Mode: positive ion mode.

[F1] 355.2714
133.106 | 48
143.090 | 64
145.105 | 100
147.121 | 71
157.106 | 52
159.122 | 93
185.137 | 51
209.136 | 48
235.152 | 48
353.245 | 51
Tentative formulas, best first: C21H39O2S+ (score 0.16, explains 77%). Retention time: 5.2 min.

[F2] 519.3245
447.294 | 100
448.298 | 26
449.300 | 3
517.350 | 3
Tentative formulas, best first: C32H43N2O4+ (score 0.19, explains 87%). Retention time: 5.2 min.

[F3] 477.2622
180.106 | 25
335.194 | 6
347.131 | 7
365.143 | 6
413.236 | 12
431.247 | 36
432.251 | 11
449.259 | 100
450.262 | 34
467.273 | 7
Best ion formula, uncertain: C25H42KO6+. Another ion of the same compound would help confirm this. Much of the strong signal is not assigned to this ion. Retention time: 5.6 min.

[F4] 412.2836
135.121 | 16
147.121 | 15
149.137 | 11
161.136 | 11
215.181 | 11 [C16H23+ (C10H15NO3 lost)]
221.157 | 9 [C14H21O2+ (C12H17NO lost)]
247.172 | 10 [C16H23O2+ (C10H15NO lost)]
261.187 | 10 [C17H25O2+ (C9H13NO lost)]
357.281 | 100 [C24H37O2+ (C2HNO lost)]
358.283 | 20
Best ion formula, uncertain: C26H38NO3+. The call may need more than this one scan. Retention time: 6.2 min.

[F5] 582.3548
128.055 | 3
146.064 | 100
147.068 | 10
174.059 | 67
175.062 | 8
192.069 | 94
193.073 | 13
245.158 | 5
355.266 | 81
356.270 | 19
Best ion formula, uncertain: C30H50N3O6S+. The selected precursor is its M+2 isotope peak. Retention time: 6.3 min.

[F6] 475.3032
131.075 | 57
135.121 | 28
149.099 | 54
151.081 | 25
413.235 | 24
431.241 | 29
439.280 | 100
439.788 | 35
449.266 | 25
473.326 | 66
Precursor loses 2 H2O to 439.280. Retention time: 6.4 min.

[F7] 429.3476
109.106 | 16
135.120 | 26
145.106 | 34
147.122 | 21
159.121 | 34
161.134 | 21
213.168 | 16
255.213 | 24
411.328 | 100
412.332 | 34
No annotation. Retention time: 6.4 min.

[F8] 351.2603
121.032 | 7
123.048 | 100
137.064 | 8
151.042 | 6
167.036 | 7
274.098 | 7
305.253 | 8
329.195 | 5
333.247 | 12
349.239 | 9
Tentative formulas, best first: C18H39O4S+ (score 0.53, explains 66%). Top candidate: [M+H]+ of C18H38O4S. If C18H39O4S+: fragments: 333.247 C18H37O3S+, 305.253 C17H37O2S+, 151.042 C5H11O3S+, 137.064 C5H13O2S+, 123.048 C4H11O2S+, 121.032 C4H9O2S+. Retention time: 6.7 min.

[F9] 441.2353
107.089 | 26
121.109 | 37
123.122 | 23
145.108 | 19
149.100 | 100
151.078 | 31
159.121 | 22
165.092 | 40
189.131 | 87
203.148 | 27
Unknown. Retention time: 7.0 min.

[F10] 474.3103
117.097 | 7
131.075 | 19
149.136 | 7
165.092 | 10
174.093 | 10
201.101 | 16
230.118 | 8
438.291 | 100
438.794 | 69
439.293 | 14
Precursor loses 2 H2O to 438.291. Retention time: 7.1 min.

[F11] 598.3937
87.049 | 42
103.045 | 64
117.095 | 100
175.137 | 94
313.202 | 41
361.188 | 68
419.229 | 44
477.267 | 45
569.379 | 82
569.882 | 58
No confident match or formula. Retention time: 7.6 min.

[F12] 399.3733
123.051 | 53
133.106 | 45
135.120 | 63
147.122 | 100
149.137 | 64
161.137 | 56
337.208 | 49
Best ion formula, uncertain: C27H47N2+. A better scan would help confirm this. Retention time: 7.7 min.

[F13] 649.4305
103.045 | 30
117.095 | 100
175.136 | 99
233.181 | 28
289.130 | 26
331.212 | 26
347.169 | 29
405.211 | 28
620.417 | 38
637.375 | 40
No confident match or formula. Retention time: 7.8 min.

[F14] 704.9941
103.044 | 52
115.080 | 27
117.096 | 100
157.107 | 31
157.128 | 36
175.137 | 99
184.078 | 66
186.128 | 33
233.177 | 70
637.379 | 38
Unknown. Retention time: 8.2 min.

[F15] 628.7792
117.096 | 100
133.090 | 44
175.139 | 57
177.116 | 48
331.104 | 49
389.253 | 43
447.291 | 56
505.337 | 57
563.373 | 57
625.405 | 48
Likely siloxane background ion. A better scan would help confirm this. Retention time: 9.0 min.

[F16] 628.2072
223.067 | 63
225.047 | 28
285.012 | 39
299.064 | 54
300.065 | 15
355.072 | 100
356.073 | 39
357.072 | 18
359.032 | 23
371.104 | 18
Likely siloxane background ion. A better scan would help confirm this. Retention time: 9.1 min.

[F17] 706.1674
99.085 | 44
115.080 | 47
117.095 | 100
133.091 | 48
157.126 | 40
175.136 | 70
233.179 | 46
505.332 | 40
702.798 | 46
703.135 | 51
Unassigned. Retention time: 9.7 min.

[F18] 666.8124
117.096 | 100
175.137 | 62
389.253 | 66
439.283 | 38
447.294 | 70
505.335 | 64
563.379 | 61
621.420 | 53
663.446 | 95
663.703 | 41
Likely inorganic or metal-containing ion. A better scan would help confirm this. Retention time: 10.1 min.

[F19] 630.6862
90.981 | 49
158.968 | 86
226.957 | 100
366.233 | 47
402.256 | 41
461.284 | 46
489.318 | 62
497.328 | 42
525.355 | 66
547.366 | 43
Likely inorganic or metal-containing ion. A better scan would help confirm this. Retention time: 11.6 min.

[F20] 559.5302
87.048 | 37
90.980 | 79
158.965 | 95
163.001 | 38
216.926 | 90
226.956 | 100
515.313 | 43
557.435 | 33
Likely inorganic or metal-containing ion. Retention time: 11.6 min.

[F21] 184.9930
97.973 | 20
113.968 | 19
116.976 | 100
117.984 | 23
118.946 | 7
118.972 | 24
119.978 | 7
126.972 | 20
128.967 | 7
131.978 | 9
Likely inorganic or metal-containing ion. Retention time: 12.4 min.

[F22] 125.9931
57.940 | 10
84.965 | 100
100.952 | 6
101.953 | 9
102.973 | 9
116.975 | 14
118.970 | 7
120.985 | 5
Likely inorganic or metal-containing ion. Retention time: 12.4 min.

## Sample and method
Sample origin: Mus musculus
Acquired on: impact
This injection: infection phase: post; treatment: Trypanosoma cruzi infection (CL+Luc); time: day 49 post-infection; extract: 50% methanol; health: Chagas disease (infected); latitude and longitude as deposited: 32.84 N, 117.26 W; material: feces; method: LC-MS C18 positive ESI, maXis Impact
Accession: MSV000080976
